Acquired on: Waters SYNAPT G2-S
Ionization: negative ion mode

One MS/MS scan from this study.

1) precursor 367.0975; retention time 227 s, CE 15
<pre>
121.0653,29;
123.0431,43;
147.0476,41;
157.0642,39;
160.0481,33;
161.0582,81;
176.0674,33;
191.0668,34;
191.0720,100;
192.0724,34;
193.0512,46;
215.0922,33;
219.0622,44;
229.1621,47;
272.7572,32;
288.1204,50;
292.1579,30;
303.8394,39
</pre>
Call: Precursor loses C6H8O6 to 191.0668. No formula scored well. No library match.
